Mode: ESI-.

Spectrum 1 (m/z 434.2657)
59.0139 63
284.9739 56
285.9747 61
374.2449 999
Likely formula C21H33N3O3 ([M+CH3COO]-, ion C23H36N3O5-). Retention 1.1 min. CE 30.
Annotated peaks: 59.0139 C2H3O2-; 374.2449 C21H32N3O3-
Chance of each structure for C21H33N3O3 [M+CH3COO]-: CC(C)(C)C(=O)Nc1cc(NC(=O)C(C)(C)C)cc(NC(=O)C(C)(C)C)c1, p=0.49; N-[3,5-bis(3-methylbutanoylamino)phenyl]-3-methylbutanamide, CC(C)CC(=O)Nc1cc(NC(=O)CC(C)C)cc(NC(=O)CC(C)C)c1, p=0.04; something else, p=0.47

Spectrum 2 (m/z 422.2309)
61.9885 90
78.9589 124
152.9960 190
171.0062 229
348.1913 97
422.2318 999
Tentative composition C19H37NO7P-. Retention 1.1 min. CE 30.
Annotated peaks: 78.9589 O3P-; 152.9960 C3H6O5P-; 171.0062 C3H8O6P-; 422.2318 precursor

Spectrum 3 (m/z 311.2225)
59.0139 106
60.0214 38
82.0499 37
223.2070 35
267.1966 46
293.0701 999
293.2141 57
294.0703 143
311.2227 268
Composition C18H31O4-; not identified further. This scan alone may not settle the call. Much of the strong signal is not assigned to this ion. The spectrum may be mixed. Retention 1.1 min. CE 30.

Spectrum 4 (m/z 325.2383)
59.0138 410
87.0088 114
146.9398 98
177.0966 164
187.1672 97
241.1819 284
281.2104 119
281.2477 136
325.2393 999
Composition C19H33O4-; not identified further. This scan alone may not settle the call. The spectrum may be mixed. Retention 1.1 min. CE 30.

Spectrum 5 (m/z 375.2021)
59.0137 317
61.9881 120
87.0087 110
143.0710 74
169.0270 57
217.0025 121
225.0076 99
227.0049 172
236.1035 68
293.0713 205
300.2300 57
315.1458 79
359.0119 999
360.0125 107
Composition C18H31O8-; not identified further. Another ion of the same compound would help confirm this. The spectrum may be mixed. Retention 1.1 min. CE 30.

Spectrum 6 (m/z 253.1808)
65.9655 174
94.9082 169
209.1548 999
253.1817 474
Likely formula C15H26O3 ([M-H]-, ion C15H25O3-). The spectrum may be mixed. Retention 1.1 min. CE 30.
Annotated peaks: 209.1548 C13H21O2-; 253.1817 precursor
Chance of each structure for C15H26O3 [M-H]-: Gloeosteretriol, CC1C(O)CC2(O)CC3(O)CC(C)(C)CC3C12C, p=0.17; something else, p=0.83

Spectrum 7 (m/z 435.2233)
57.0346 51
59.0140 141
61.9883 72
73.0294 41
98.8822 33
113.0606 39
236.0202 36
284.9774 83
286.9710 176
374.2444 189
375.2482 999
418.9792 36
Tentative composition C20H35O10-. Another ion of the same compound would help confirm this. Much of the strong signal is not assigned to this ion. The spectrum may be mixed. Retention 1.1 min. CE 30.

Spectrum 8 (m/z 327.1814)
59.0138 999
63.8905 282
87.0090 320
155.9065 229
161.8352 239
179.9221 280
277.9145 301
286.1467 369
Tentative composition C17H27O6-. This scan alone may not settle the call. The spectrum may be mixed. Retention 1.1 min. CE 30.

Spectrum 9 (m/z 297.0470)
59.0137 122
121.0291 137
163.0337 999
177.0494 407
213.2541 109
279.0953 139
Formula candidates: C13H14ClN2O2S- (score 0.52, explains 77%). The first would be C13H15ClN2O2S as [M-H]-. Assuming C13H14ClN2O2S-: peaks explained: 177.0494 C9H9N2S-, 163.0337 C8H7N2S-, 121.0291 C7H5O2-, 59.0137 C2H3O2-. The spectrum may be mixed. Retention 1.1 min. CE 30.

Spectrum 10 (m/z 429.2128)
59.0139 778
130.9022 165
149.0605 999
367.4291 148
Tentative composition C21H33O9-. This scan alone may not settle the call. The spectrum may be mixed. Retention 1.1 min. CE 30.
Annotated peaks: 59.0139 C2H3O2-; 149.0605 C9H9O2-

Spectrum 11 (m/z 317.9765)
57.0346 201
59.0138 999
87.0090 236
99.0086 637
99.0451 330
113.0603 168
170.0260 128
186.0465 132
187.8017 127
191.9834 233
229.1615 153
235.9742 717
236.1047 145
Likely salt cluster ion: C6H11NO8PNaK-. Retention 1.1 min. CE 30.

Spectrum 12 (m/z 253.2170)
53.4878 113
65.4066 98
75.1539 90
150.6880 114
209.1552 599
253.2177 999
Likely formula C16H30O2 ([M-H]-, ion C16H29O2-). This scan alone may not settle the call. The spectrum may be mixed. Retention 1.1 min. CE 30.
Annotated peaks: 209.1552 C13H21O2-; 253.2177 precursor

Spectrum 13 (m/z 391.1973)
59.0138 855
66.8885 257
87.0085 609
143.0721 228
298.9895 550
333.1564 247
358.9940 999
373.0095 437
Tentative composition C18H31O9-. This scan alone may not settle the call. The spectrum may be mixed. Retention 1.1 min. CE 30.

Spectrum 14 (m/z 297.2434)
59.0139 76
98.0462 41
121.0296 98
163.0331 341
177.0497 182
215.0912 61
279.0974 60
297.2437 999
Composition C18H33O3-; not identified further. This scan alone may not settle the call. The spectrum may be mixed. Retention 1.1 min. CE 30.

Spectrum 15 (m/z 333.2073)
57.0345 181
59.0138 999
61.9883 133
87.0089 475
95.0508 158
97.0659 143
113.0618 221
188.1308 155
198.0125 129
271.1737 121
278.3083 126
Formula candidates: C20H29O4- (score 0.39, explains 48%). The spectrum may be mixed. Retention 1.1 min. CE 30.

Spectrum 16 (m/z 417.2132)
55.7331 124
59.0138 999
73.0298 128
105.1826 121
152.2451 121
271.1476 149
Composition C20H33O9-; not identified further. This scan alone may not settle the call. The spectrum may be mixed. Retention 1.1 min. CE 30.
Annotated peaks: 59.0138 C2H3O2-; 73.0298 C3H5O2-

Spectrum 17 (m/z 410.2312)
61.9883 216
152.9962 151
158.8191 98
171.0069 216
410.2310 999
Tentative composition C18H37NO7P-. Retention 1.1 min. CE 30.
Annotated peaks: 152.9962 C3H6O5P-; 171.0069 C3H8O6P-; 410.2310 precursor

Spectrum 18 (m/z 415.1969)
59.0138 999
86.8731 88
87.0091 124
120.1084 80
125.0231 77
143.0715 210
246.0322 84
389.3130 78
Unassigned. The spectrum may be mixed. Retention 1.1 min. CE 30.

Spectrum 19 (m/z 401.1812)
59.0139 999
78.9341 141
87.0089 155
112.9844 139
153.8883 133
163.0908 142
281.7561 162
Tentative composition C19H29O9-. The spectrum may be mixed. Retention 1.1 min. CE 30.
Annotated peaks: 59.0139 C2H3O2-; 87.0089 C3H3O3-

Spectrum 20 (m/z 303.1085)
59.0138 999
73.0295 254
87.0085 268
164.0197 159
Tentative composition C13H19O8-. This scan alone may not settle the call. The spectrum may be mixed. Retention 1.1 min. CE 30.
Annotated peaks: 59.0138 C2H3O2-; 73.0295 C3H5O2-; 87.0085 C3H3O3-

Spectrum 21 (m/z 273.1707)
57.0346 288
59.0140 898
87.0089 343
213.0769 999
Likely formula C13H24O3 ([M+HCOO]-, ion C14H25O5-). Retention 1.1 min. CE 30.
Annotated peaks: 57.0346 C3H5O-; 59.0140 C2H3O2-; 87.0089 C3H3O3-

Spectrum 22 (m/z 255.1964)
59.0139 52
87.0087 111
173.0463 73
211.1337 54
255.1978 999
Tentative composition C15H27O3-. The spectrum may be mixed. Retention 1.1 min. CE 30.
Annotated peaks: 59.0139 C2H3O2-; 87.0087 C3H3O3-; 211.1337 C12H19O3-; 255.1978 precursor

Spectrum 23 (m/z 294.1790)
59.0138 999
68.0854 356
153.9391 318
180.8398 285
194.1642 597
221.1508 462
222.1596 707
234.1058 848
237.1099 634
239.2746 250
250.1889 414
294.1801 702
Composition C17H25O4-; not identified further. The selected precursor is its M+1 isotope peak. The spectrum may be mixed. Retention 1.1 min. CE 30.

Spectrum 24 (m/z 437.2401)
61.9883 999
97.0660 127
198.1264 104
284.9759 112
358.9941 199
Formula candidates: C21H33N4O6- (score 0.15, explains 68%). Retention 1.1 min. CE 30.

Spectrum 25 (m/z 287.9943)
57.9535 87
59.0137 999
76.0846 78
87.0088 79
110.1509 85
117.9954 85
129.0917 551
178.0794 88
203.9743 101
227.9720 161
Unknown. Retention 1.1 min. CE 30.

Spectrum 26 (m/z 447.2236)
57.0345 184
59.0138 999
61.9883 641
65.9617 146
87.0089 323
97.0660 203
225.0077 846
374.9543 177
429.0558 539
Composition C21H35O10-; not identified further. Another ion of the same compound would help confirm this. Much of the strong signal is not assigned to this ion. The spectrum may be mixed. Retention 1.2 min. CE 30.

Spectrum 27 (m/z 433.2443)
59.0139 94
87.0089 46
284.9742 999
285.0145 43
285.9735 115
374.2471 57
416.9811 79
Tentative composition C21H37O9-. Another ion of the same compound would help confirm this. Much of the strong signal is not assigned to this ion. The spectrum may be mixed. Retention 1.2 min. CE 30.

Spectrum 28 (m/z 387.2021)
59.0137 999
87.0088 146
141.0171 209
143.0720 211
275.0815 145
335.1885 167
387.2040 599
Tentative composition C19H31O8-. The spectrum may be mixed. Retention 1.2 min. CE 30.
Annotated peaks: 59.0137 C2H3O2-; 87.0088 C3H3O3-; 143.0720 C7H11O3-; 387.2040 precursor

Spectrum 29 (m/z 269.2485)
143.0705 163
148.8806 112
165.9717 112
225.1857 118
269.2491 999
Tentative composition C17H33O2-. The spectrum may be mixed. Retention 1.2 min. CE 30.

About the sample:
Mass spectrometer: Thermo Orbitrap ID-X Tribrid
Preparation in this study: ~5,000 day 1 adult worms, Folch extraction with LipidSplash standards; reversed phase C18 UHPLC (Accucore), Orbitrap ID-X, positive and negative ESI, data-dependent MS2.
Study design: Lipidomics of C. elegans comparing wild type, osm-8 null mutants and osm-8; ptr-23 double mutants grown under isotonic conditions. The study asks how skin-expressed osm-8 and ptr-23 alter lysosomal lipids such as BMP.
Sample: run type: pooled QC; method: negative mode lipidomics, C18; chromatography: Reversed phase; Thermo Accucore Vanquish C18+ UHPLC (100 x 2.1mm, 1.5um); material: Worms
Data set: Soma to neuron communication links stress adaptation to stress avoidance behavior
